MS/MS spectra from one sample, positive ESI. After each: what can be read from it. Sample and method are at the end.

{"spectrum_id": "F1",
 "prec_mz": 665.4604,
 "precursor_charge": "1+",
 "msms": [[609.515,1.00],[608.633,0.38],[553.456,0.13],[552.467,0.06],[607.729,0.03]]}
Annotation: Ion formula probably C42H64O4P+. The selected precursor is its M+2 isotope peak. Elutes at 58.2 min.

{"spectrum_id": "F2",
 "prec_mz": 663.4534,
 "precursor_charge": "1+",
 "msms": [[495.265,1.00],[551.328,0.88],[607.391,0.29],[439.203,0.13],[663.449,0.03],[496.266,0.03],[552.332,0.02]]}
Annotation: [M+H]+ of C42H63O4P; probably Tris(2,4-di-tert-butylphenyl)phosphate, CC(C)(C)c1ccc(OP(=O)(Oc2ccc(C(C)(C)C)cc2C(C)(C)C)Oc2ccc(C(C)(C)C)cc2C(C)(C)C)c(C(C)(C)C)c1 or a near isomer. Likely class: Organic phosphoric acids and derivatives. Estimated probability 0.75. Elutes at 58.2 min.
Chance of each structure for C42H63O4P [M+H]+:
  Tris(2,4-di-tert-butylphenyl)phosphate, CC(C)(C)c1ccc(OP(=O)(Oc2ccc(C(C)(C)C)cc2C(C)(C)C)Oc2ccc(C(C)(C)C)cc2C(C)(C)C)c(C(C)(C)C)c1, p=40%
  tris(3,5-ditert-butylphenyl) phosphate, CC(C)(C)c1cc(OP(=O)(Oc2cc(C(C)(C)C)cc(C(C)(C)C)c2)Oc2cc(C(C)(C)C)cc(C(C)(C)C)c2)cc(C(C)(C)C)c1, p=4%
  not listed, p=56%
Peak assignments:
  m/z 439.203 C26H32O4P+
  m/z 495.265 C30H40O4P+ loss of C12H24
  m/z 551.328 C34H48O4P+ loss of C8H16
  m/z 607.391 C38H56O4P+ loss of C4H8
  m/z 663.449 C42H64O4P+ precursor

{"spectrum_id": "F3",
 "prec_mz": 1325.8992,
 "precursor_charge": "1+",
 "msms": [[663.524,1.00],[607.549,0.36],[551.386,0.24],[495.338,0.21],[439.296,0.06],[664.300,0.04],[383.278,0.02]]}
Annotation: Ion formula probably C84H127O8P2+. Another ion of the same compound would help confirm this. Some main peaks are unassigned, so the spectrum may be mixed. Elutes at 58.3 min.

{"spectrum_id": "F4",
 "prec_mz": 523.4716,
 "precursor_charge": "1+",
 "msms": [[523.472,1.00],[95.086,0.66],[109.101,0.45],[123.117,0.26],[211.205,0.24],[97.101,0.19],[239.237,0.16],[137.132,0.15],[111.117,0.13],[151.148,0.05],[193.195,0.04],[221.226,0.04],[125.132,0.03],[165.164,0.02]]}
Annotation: Ion formula probably C33H63O4+. Elutes at 58.1 min.
Peak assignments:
  m/z 95.086 C7H11+
  m/z 97.101 C7H13+
  m/z 109.101 C8H13+
  m/z 111.117 C8H15+
  m/z 123.117 C9H15+
  m/z 125.132 C9H17+
  m/z 137.132 C10H17+
  m/z 151.148 C11H19+
  m/z 193.195 C14H25+
  m/z 211.205 C14H27O+
  m/z 221.226 C16H29+
  m/z 239.237 C16H31O+
  m/z 523.472 C33H63O4+ precursor

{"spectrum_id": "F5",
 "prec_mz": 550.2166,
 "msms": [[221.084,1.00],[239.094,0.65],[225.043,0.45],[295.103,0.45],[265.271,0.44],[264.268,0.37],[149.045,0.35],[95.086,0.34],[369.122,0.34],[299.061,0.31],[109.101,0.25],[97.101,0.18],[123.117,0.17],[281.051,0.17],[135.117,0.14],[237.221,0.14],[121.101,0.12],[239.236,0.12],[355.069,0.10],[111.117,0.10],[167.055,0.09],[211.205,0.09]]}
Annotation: Low-mass fragments fit 135.117 C10H15+, 123.117 C9H15+, 121.101 C9H13+, 111.117 C8H15+, 109.101 C8H13+, 97.101 C7H13+, 95.086 C7H11+. Elutes at 58.4 min.

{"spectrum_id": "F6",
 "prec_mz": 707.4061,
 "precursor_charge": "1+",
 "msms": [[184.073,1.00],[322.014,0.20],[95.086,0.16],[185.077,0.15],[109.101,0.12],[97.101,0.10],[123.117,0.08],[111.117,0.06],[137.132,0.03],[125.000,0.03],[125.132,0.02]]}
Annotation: Low-mass fragments fit 123.117 C9H15+, 111.117 C8H15+, 109.101 C8H13+, 97.101 C7H13+, 95.086 C7H11+. Elutes at 58.1 min.

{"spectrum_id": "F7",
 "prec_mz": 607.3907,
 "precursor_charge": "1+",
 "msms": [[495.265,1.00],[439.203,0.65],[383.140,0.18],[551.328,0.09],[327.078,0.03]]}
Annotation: Likely formula C38H55O4P ([M+H]+, ion C38H56O4P+). Estimated probability 0.88. Elutes at 58.2 min.
Chance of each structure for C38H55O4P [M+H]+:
  CC(C)(C)c1ccc(OP(=O)(Oc2ccc(C(C)(C)C)cc2C(C)(C)C)Oc2ccc(C(C)(C)C)cc2C(C)(C)C)cc1 (in silico), p=16%
  (2-tert-butylphenyl) bis(2,4-ditert-butylphenyl) phosphate, CC(C)(C)c1ccc(OP(=O)(Oc2ccccc2C(C)(C)C)Oc2ccc(C(C)(C)C)cc2C(C)(C)C)c(C(C)(C)C)c1, p=4%
  not listed, p=80%
Peak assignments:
  m/z 383.140 C22H24O4P+
  m/z 439.203 C26H32O4P+ loss of C12H24
  m/z 495.265 C30H40O4P+ loss of C8H16
  m/z 551.328 C34H48O4P+ loss of C4H8

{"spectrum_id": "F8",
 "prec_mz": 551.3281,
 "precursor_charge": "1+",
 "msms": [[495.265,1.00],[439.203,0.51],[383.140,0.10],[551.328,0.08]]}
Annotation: Likely formula C34H47O4P ([M+H]+, ion C34H48O4P+). Estimated probability 0.75. Elutes at 58.3 min.
Chance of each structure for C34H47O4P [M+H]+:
  bis(2,4-ditert-butylphenyl) phenyl phosphate, CC(C)(C)c1ccc(OP(=O)(Oc2ccccc2)Oc2ccc(C(C)(C)C)cc2C(C)(C)C)c(C(C)(C)C)c1, p=26%
  CC(C)(C)c1ccc(OP(=O)(Oc2ccc(C(C)(C)C)cc2)Oc2ccc(C(C)(C)C)cc2C(C)(C)C)cc1 (in silico), p=3%
  not listed, p=71%
Peak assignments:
  m/z 383.140 C22H24O4P+ loss of C12H24
  m/z 439.203 C26H32O4P+ loss of C8H16
  m/z 495.265 C30H40O4P+ loss of C4H8
  m/z 551.328 C34H48O4P+ precursor

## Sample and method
Species: Homo sapiens
MS platform: LTQ Orbitrap Velos
Study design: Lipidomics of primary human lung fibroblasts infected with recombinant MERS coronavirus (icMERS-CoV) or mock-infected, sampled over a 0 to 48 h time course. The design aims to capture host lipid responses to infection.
Treatment: icMERS-CoV infection
Time: 36 h
Method: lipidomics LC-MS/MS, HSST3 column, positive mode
Material: primary lung fibroblasts
Dataset: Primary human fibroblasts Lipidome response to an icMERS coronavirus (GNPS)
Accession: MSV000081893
